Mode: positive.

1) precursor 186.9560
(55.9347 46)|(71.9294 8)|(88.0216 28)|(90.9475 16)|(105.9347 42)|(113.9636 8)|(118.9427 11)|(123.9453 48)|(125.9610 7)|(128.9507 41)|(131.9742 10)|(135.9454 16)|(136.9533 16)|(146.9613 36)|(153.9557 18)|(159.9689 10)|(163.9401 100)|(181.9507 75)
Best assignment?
Reads as inorganic or metal-containing ion. Confidence 0.80. RT = 18.1 min

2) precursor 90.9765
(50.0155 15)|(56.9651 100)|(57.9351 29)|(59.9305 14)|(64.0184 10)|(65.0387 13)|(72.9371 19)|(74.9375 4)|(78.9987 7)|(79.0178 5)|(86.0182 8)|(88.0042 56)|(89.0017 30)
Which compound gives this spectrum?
No confident match or formula. RT = 18.1 min

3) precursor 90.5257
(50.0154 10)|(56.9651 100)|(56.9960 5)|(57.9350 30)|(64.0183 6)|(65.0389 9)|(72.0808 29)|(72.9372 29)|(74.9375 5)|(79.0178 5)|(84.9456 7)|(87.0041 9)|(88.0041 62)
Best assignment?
Unknown. RT = 18.1 min

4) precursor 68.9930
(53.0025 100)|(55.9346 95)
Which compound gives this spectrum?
Reads as inorganic or metal-containing ion. A better scan would help confirm this. Confidence 0.78. RT = 18.1 min

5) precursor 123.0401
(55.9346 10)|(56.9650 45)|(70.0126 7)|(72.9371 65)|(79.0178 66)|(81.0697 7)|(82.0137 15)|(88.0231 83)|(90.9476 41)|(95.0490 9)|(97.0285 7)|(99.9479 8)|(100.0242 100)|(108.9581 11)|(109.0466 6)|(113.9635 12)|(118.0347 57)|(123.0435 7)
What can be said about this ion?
Likely magnesium adduct ion: MgC4H7N2O+. A better scan would help confirm this. Confidence 0.90. RT = 18.1 min

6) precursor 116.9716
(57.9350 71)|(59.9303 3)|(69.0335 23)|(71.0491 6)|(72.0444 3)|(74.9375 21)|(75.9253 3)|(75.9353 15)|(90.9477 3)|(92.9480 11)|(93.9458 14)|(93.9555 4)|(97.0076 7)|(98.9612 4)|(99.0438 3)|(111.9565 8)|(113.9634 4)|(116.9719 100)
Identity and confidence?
Reads as inorganic or metal-containing ion. Confidence 0.80. RT = 18.0 min

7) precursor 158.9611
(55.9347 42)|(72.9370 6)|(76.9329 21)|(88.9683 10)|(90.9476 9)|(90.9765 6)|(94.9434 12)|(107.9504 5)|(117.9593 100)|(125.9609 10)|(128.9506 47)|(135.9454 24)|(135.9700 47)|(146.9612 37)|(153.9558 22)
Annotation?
Reads as inorganic or metal-containing ion. Confidence 0.80. RT = 18.1 min

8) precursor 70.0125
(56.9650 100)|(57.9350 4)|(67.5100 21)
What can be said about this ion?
Reads as inorganic or metal-containing ion. A better scan would help confirm this. Confidence 0.78. RT = 18.1 min

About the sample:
Sample origin: Homo sapiens
Extract: wet
Method: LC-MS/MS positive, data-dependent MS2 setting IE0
Material: stool
Treatment: omnivore diet
Project: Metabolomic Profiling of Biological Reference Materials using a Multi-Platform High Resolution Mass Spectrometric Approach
Keywords: Metabolomics, Biofluid
MassIVE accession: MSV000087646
